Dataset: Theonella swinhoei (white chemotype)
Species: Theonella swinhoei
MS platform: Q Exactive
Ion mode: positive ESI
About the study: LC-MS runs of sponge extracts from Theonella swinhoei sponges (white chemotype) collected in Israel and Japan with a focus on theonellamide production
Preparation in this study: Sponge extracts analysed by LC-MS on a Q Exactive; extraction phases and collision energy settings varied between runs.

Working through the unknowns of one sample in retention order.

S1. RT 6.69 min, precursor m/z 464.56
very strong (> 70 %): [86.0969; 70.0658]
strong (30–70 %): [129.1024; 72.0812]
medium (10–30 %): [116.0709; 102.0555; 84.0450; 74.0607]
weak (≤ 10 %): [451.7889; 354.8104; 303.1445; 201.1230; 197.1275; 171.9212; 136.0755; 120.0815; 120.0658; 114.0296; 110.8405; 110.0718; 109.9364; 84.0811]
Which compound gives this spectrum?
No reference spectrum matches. Formula: undetermined. By mass alone: 129.1024 C6H13N2O+, 120.0815 C8H10N+, 120.0658 C4H10NO3+, 116.0709 C5H10NO2+, 110.0718 C5H8N3+, 102.0555 C4H8NO2+, 86.0969 C5H12N+, 84.0811 C5H10N+, 84.0450 C4H6NO+, 74.0607 C3H8NO+, 72.0812 C4H10N+, 70.0658 C4H8N+.

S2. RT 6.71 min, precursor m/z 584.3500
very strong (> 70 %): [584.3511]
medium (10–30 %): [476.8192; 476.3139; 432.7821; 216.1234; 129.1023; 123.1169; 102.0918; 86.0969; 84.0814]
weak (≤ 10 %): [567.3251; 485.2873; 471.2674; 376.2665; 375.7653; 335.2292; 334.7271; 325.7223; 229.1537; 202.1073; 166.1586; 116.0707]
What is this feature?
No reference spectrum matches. Formula: undetermined. By mass alone: 129.1023 C6H13N2O+, 123.1169 C9H15+, 116.0707 C5H10NO2+, 102.0918 C5H12NO+, 86.0969 C5H12N+, 84.0814 C5H10N+.

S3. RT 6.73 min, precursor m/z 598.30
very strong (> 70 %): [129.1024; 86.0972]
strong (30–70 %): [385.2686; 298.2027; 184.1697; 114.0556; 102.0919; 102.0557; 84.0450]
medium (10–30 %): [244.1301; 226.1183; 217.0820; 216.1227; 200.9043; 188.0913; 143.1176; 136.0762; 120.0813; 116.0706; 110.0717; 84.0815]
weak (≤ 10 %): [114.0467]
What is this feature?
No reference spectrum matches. Formula: undetermined. By mass alone: 136.0762 C8H10NO+, 129.1024 C6H13N2O+, 120.0813 C8H10N+, 116.0706 C5H10NO2+, 114.0556 C5H8NO2+, 110.0717 C5H8N3+, 102.0919 C5H12NO+, 102.0557 C4H8NO2+, 86.0972 C5H12N+, 84.0815 C5H10N+, 84.0450 C4H6NO+.

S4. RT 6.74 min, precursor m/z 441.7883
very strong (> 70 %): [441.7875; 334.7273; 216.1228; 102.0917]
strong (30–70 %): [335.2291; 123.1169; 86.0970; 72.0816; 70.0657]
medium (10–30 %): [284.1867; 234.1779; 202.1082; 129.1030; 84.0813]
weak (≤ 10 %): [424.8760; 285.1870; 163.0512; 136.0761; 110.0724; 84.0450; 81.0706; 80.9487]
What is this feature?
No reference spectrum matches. Formula: undetermined. By mass alone: 136.0761 C8H10NO+, 129.1030 C6H13N2O+, 123.1169 C9H15+, 102.0917 C5H12NO+, 86.0970 C5H12N+, 84.0813 C5H10N+, 84.0450 C4H6NO+, 81.0706 C6H9+, 72.0816 C4H10N+, 70.0657 C4H8N+.

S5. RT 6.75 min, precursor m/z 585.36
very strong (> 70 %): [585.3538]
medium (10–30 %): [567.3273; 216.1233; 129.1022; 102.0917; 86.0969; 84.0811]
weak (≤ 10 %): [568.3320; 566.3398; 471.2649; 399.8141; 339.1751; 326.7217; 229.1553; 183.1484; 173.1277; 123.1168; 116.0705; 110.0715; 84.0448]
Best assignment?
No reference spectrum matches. Formula: undetermined. By mass alone: 123.1168 C9H15+, 116.0705 C5H10NO2+, 110.0715 C5H8N3+, 102.0917 C5H12NO+, 86.0969 C5H12N+, 84.0811 C5H10N+, 84.0448 C4H6NO+.

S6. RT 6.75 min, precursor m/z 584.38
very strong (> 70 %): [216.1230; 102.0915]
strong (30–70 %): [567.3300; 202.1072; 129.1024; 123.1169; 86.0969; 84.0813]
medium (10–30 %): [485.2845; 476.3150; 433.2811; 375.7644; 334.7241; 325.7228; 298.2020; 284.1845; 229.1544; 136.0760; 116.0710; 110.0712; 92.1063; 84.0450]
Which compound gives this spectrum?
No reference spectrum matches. Formula: undetermined. By mass alone: 136.0760 C8H10NO+, 129.1024 C6H13N2O+, 123.1169 C9H15+, 116.0710 C5H10NO2+, 110.0712 C5H8N3+, 102.0915 C5H12NO+, 86.0969 C5H12N+, 84.0813 C5H10N+, 84.0450 C4H6NO+.

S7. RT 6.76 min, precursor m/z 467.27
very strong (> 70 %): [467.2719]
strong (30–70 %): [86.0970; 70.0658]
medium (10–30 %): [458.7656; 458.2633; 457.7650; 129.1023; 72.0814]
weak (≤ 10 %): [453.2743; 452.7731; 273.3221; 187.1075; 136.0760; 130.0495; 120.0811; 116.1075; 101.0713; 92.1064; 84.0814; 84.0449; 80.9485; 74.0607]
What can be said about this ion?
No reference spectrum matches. Formula: undetermined. By mass alone: 136.0760 C8H10NO+, 129.1023 C6H13N2O+, 120.0811 C8H10N+, 116.1075 C6H14NO+, 101.0713 C4H9N2O+, 86.0970 C5H12N+, 84.0814 C5H10N+, 84.0449 C4H6NO+, 74.0607 C3H8NO+, 72.0814 C4H10N+, 70.0658 C4H8N+.

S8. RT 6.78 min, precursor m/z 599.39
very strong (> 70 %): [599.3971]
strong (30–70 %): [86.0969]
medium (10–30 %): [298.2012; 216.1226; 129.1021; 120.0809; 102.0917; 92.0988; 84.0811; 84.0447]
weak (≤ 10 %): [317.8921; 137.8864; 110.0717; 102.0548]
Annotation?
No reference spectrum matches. Formula: undetermined. By mass alone: 120.0809 C8H10N+, 110.0717 C5H8N3+, 102.0917 C5H12NO+, 102.0548 C4H8NO2+, 86.0969 C5H12N+, 84.0811 C5H10N+, 84.0447 C4H6NO+.

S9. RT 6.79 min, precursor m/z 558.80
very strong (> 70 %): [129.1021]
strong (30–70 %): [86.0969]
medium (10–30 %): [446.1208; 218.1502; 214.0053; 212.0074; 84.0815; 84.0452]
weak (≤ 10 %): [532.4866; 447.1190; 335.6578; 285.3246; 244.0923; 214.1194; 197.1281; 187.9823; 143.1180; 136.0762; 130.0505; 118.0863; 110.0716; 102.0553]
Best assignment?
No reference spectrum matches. Formula: undetermined. By mass alone: 143.1180 C7H15N2O+, 136.0762 C8H10NO+, 130.0505 C5H8NO3+, 118.0863 C5H12NO2+, 110.0716 C5H8N3+, 102.0553 C4H8NO2+, 86.0969 C5H12N+, 84.0815 C5H10N+, 84.0452 C4H6NO+.

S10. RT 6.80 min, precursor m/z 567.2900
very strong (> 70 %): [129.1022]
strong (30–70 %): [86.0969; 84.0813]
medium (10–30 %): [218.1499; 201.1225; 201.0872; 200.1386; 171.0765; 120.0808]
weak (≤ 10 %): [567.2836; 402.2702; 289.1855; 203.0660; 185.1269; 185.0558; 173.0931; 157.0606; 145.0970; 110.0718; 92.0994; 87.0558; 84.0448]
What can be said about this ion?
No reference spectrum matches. Formula: undetermined. By mass alone: 171.0765 C7H11N2O3+, 120.0808 C8H10N+, 110.0718 C5H8N3+, 87.0558 C3H7N2O+, 86.0969 C5H12N+, 84.0813 C5H10N+.

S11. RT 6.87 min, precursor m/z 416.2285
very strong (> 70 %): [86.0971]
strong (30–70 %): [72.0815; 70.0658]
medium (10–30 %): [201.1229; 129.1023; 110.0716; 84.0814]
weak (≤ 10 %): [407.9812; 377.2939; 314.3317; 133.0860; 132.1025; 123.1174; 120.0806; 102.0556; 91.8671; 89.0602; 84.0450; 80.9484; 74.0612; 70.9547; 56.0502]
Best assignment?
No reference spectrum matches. Formula: undetermined. By mass alone: 133.0860 C6H13O3+, 132.1025 C6H14NO2+, 129.1023 C6H13N2O+, 123.1174 C9H15+, 120.0806 C8H10N+, 110.0716 C5H8N3+, 102.0556 C4H8NO2+, 89.0602 C4H9O2+, 86.0971 C5H12N+, 84.0814 C5H10N+, 84.0450 C4H6NO+, 72.0815 C4H10N+, 70.0658 C4H8N+, 56.0502 C3H6N+.

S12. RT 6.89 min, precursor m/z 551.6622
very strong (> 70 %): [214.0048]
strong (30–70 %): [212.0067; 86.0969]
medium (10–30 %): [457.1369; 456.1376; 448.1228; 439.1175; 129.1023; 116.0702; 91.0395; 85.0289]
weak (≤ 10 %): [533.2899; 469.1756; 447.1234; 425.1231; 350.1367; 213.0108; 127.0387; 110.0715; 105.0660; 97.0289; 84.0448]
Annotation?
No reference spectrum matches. Formula: undetermined. By mass alone: 129.1023 C6H13N2O+, 110.0715 C5H8N3+, 105.0660 C3H9N2O2+, 97.0289 C5H5O2+, 91.0395 C3H7O3+, 86.0969 C5H12N+, 85.0289 C4H5O2+, 84.0448 C4H6NO+.

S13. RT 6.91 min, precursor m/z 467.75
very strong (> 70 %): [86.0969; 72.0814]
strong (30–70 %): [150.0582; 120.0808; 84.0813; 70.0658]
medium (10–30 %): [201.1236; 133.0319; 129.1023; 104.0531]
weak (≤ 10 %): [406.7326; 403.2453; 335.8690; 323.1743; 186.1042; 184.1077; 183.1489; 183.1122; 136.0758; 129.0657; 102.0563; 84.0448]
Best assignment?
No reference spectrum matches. Formula: undetermined. By mass alone: 136.0758 C8H10NO+, 129.1023 C6H13N2O+, 129.0657 C5H9N2O2+, 120.0808 C8H10N+, 86.0969 C5H12N+, 84.0813 C5H10N+, 84.0448 C4H6NO+, 72.0814 C4H10N+, 70.0658 C4H8N+.

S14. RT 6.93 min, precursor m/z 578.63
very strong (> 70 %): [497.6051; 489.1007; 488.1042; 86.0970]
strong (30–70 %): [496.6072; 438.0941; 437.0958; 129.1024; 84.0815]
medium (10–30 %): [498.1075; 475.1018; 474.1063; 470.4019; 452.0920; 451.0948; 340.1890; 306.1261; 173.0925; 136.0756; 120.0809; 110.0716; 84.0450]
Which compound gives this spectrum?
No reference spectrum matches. Formula: undetermined. By mass alone: 173.0925 C7H13N2O3+, 129.1024 C6H13N2O+, 120.0809 C8H10N+, 110.0716 C5H8N3+, 86.0970 C5H12N+, 84.0815 C5H10N+, 84.0450 C4H6NO+.

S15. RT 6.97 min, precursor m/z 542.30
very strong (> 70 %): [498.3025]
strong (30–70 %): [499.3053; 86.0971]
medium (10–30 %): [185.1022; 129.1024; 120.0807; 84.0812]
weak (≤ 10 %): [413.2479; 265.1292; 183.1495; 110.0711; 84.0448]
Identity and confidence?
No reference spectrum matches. Formula: undetermined. By mass alone: 129.1024 C6H13N2O+, 120.0807 C8H10N+, 110.0711 C5H8N3+, 86.0971 C5H12N+, 84.0812 C5H10N+, 84.0448 C4H6NO+.

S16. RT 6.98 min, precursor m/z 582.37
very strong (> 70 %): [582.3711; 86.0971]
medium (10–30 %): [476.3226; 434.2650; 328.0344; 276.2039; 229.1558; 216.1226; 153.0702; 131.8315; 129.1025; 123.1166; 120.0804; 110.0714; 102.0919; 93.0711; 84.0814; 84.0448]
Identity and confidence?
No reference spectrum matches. Formula: undetermined. By mass alone: 129.1025 C6H13N2O+, 123.1166 C9H15+, 110.0714 C5H8N3+, 102.0919 C5H12NO+, 86.0971 C5H12N+, 84.0814 C5H10N+, 84.0448 C4H6NO+.

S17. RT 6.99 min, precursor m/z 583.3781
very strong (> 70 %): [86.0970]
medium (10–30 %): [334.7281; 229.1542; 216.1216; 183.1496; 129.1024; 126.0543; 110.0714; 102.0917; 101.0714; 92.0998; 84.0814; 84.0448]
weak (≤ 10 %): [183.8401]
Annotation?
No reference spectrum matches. Formula: undetermined. By mass alone: 129.1024 C6H13N2O+, 110.0714 C5H8N3+, 102.0917 C5H12NO+, 101.0714 C4H9N2O+, 86.0970 C5H12N+, 84.0814 C5H10N+, 84.0448 C4H6NO+.

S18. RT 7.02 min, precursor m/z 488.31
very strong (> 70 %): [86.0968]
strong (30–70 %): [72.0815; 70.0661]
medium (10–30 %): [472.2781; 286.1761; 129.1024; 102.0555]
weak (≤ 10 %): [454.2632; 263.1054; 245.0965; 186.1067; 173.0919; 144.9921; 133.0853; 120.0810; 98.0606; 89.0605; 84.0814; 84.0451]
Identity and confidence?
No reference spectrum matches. Formula: undetermined. By mass alone: 173.0919 C7H13N2O3+, 129.1024 C6H13N2O+, 120.0810 C8H10N+, 102.0555 C4H8NO2+, 89.0605 C4H9O2+, 86.0968 C5H12N+, 84.0814 C5H10N+, 84.0451 C4H6NO+, 72.0815 C4H10N+.

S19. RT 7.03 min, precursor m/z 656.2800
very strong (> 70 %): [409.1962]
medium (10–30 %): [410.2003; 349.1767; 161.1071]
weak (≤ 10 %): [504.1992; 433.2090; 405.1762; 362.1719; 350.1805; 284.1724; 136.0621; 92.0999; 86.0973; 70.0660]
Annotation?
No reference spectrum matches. Formula: undetermined. By mass alone: 136.0621 C5H6N5+, 86.0973 C5H12N+.

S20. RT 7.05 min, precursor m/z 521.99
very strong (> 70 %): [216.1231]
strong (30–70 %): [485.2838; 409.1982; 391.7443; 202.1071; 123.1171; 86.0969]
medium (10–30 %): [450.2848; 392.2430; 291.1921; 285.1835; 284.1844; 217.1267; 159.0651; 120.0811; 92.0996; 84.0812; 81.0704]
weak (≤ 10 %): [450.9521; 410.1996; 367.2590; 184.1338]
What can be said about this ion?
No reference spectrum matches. Formula: undetermined. By mass alone: 123.1171 C9H15+, 120.0811 C8H10N+, 86.0969 C5H12N+, 84.0812 C5H10N+, 81.0704 C6H9+.

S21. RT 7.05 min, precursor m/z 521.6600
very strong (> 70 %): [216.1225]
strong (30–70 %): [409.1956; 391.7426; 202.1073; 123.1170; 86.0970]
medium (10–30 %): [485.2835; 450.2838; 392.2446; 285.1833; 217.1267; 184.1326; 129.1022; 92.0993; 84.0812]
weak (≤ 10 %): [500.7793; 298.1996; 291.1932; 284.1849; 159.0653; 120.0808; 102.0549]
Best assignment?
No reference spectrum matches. Formula: undetermined. By mass alone: 123.1170 C9H15+, 120.0808 C8H10N+, 102.0549 C4H8NO2+, 86.0970 C5H12N+, 84.0812 C5H10N+.

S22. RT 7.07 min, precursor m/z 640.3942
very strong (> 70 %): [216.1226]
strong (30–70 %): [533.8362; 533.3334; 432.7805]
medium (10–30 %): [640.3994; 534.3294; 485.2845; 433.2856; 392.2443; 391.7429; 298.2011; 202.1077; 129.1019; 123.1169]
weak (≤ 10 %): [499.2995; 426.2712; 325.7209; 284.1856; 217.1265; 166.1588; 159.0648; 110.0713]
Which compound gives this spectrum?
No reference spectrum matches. Formula: undetermined. By mass alone: 123.1169 C9H15+, 110.0713 C5H8N3+.
